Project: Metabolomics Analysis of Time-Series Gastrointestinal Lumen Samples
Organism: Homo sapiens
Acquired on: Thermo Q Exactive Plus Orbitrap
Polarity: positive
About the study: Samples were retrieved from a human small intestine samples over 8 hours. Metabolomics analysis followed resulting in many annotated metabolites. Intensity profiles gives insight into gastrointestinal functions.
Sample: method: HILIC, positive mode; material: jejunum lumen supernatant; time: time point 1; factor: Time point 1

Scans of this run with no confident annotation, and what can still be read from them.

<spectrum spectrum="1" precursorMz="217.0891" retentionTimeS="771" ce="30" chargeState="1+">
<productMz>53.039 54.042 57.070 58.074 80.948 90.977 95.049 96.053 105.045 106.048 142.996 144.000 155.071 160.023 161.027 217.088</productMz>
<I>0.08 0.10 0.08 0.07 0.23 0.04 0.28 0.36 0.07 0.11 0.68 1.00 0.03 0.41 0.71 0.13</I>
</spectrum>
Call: Neutral losses: C4H8 to 161.027. Low-mass fragments fit 95.049 C6H7O+, 57.070 C4H9+, 53.039 C4H5+.

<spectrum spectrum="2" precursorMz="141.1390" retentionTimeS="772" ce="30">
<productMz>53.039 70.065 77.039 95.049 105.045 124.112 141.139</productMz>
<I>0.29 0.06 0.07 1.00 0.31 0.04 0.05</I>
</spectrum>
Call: Ion C8H17N2+, likely [M+H]+ of C8H16N2; structure open. Much of the strong signal is not assigned to this ion. The spectrum may be mixed.

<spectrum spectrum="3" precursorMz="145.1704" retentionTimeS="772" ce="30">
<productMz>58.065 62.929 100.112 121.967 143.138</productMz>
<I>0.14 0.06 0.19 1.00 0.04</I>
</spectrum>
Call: Best ion formula, uncertain: C8H21N2+. Much of the strong signal is not assigned to this ion. The spectrum may be mixed.

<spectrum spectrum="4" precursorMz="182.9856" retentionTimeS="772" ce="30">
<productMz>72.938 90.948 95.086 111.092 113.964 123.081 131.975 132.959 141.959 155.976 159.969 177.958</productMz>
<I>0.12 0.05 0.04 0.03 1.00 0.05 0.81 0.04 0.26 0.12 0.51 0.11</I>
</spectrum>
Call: Reads as inorganic or metal-containing ion. Estimated probability 0.80.

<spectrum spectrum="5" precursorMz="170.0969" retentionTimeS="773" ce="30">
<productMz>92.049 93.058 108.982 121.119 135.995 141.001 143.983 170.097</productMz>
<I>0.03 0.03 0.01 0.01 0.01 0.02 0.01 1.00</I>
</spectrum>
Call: Ion formula C12H12N+; adduct and structure open.

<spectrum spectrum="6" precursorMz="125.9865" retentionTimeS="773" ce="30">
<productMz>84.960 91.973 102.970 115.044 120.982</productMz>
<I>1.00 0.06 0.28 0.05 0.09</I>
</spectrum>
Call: Reads as calcium adduct ion (CaC3H4NO2+). Estimated probability 0.65.

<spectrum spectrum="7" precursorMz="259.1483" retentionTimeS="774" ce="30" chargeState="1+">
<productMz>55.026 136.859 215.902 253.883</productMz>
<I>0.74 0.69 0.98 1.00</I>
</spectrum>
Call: Reads as inorganic or metal-containing ion. This scan alone may not settle the call. Estimated probability 0.78.

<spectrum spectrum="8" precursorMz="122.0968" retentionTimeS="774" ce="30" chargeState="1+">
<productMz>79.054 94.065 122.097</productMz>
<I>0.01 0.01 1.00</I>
<assignment>"C6H7+ (C2H5N lost)" "C6H8N+ (C2H4 lost)" "precursor"</assignment>
</spectrum>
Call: Ion formula C8H12N+; adduct and structure open. This scan alone may not settle the call. Estimated probability 0.97.
Candidates for C8H11N [M+H]+, with the chance of each: 2-(cyclohexen-1-yl)acetonitrile, N#CCC1=CCCCC1 (22%); none of these (78%)

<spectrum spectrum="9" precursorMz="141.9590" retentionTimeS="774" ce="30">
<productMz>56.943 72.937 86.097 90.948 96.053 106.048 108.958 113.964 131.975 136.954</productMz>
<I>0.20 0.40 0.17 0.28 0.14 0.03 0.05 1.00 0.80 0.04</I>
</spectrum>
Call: Reads as inorganic or metal-containing ion. Estimated probability 0.80.

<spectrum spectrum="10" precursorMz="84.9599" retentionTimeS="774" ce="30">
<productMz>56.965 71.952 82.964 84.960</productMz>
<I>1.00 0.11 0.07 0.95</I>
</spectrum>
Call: Reads as inorganic or metal-containing ion. This scan alone may not settle the call. Estimated probability 0.78.

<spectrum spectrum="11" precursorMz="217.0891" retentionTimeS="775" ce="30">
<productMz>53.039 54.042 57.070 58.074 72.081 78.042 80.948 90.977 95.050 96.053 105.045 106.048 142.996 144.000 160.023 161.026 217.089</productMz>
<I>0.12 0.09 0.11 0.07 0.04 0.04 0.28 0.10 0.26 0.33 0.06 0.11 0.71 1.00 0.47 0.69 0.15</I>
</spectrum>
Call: Neutral losses: C4H8 to 161.026. Low-mass fragments fit 95.050 C6H7O+, 57.070 C4H9+, 53.039 C4H5+.

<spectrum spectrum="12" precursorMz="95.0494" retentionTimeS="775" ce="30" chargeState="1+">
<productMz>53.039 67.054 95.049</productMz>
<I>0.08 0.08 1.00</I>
<assignment>"C4H5+ (C2H2O lost)" "C5H7+ (CO lost)" "precursor"</assignment>
</spectrum>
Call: Ion C6H7O+, likely [M+H]+ of C6H6O; structure open. Estimated probability 0.86.
Candidates for C6H6O [M+H]+, with the chance of each: Phenol, Oc1ccccc1 (41%); bicyclo[2.2.0]hex-5-en-2-one, O=C1CC2C=CC12 (4%); none of these (55%)

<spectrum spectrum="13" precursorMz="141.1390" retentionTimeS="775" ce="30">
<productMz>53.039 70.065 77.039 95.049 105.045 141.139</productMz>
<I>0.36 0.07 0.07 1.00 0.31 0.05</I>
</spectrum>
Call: Ion C8H17N2+, likely [M+H]+ of C8H16N2; structure open. Much of the strong signal is not assigned to this ion. The spectrum may be mixed.

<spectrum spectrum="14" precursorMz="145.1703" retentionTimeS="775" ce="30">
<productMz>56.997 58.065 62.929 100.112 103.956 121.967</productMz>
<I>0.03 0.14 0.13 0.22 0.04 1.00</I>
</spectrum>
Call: Best ion formula, uncertain: C8H21N2+. Much of the strong signal is not assigned to this ion. The spectrum may be mixed.

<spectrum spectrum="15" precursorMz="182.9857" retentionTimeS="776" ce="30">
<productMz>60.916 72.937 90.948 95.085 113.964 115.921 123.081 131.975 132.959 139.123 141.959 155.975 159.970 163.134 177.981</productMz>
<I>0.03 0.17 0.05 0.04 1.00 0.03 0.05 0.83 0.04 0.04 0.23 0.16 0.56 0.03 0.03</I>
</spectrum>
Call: Reads as inorganic or metal-containing ion. Estimated probability 0.80.
